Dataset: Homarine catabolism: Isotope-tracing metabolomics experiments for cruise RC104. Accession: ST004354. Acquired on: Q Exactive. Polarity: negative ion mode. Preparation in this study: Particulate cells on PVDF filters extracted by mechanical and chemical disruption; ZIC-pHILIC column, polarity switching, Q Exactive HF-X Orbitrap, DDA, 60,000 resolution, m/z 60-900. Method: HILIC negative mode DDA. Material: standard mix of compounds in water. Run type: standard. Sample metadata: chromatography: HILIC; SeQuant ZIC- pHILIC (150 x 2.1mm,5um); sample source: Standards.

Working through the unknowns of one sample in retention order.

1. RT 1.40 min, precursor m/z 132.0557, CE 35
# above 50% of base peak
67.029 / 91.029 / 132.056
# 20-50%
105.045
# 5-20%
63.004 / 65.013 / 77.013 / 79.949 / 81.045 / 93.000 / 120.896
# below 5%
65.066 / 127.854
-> Losses from the precursor: HCN to 105.045. Formula candidates: C7H6N3- (70% of fragment height). If right, neutral C7H7N3, [M-H]-. Under C7H6N3-: main product ions: 105.045 C6H5N2-, 91.029 C5H3N2-, 77.013 C4HN2-, 67.029 C3H3N2-, 65.013 C3HN2-.

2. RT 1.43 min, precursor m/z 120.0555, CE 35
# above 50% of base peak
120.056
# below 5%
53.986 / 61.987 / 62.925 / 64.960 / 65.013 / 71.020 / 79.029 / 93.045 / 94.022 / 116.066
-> Best ion formula, uncertain: C6H6N3-. This scan alone may not settle the call.

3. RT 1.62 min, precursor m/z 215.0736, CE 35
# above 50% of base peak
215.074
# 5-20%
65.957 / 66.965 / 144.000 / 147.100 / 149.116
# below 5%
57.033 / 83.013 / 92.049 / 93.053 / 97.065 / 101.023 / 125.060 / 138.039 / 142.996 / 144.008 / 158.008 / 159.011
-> Losses from the precursor: C4H8 to 159.011. Fragments with one fitting formula: 101.023 C4H5O3-, 57.033 C3H5O-.

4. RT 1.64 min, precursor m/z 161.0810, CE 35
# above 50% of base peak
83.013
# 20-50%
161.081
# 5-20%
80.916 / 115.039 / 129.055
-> Losses from the precursor: C2H6O to 115.039. Formula candidates: C7H13O4- (66% of fragment height). Under C7H13O4-: fragment formulas: 129.055 C6H9O3-, 115.039 C5H7O3-, 83.013 C4H3O2-.

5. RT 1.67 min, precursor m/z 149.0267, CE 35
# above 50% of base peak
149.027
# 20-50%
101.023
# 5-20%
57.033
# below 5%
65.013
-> [M-H]- of C5H10O3S; a weak lead is 2-hydroxy-4-(methylthio)butanoate, CSCCC(O)C(=O)O or something close to it.
Fragment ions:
  57.033 = C3H5O- loss of C2H4O2S
  101.023 = C4H5O3- loss of CH4S
  149.027 = precursor
Ranked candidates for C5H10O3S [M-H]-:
  2-hydroxy-4-(methylthio)butanoate, CSCCC(O)C(=O)O, p=0.47
  4-hydroxy-3-methylsulfanylbutanoic acid, CSC(CO)CC(=O)O, p=0.05
  2-hydroxy-2-methylsulfanylbutanoic acid, CCC(O)(SC)C(=O)O, p=0.05
  not listed, p=0.43

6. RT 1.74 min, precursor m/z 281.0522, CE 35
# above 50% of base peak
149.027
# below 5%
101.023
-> Best ion formula, uncertain: C10H17O5S2-.
Fragment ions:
  149.027 = C5H9O3S-

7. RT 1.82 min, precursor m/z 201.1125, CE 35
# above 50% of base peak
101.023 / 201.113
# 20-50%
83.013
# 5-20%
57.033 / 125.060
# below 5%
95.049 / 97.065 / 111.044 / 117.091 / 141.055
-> Likely formula C10H18O4 ([M-H]-, ion C10H17O4-).
Fragment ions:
  57.033 = C3H5O-
  83.013 = C4H3O2-
  97.065 = C6H9O-
  101.023 = C4H5O3-
  117.091 = C6H13O2- loss of C4H4O2
  125.060 = C7H9O2- loss of C3H8O2
  201.113 = precursor

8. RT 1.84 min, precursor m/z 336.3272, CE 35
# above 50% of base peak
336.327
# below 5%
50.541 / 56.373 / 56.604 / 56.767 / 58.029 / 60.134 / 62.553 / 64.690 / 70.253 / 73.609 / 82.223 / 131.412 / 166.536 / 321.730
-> Best ion formula, uncertain: C22H42NO-. This scan alone may not settle the call.
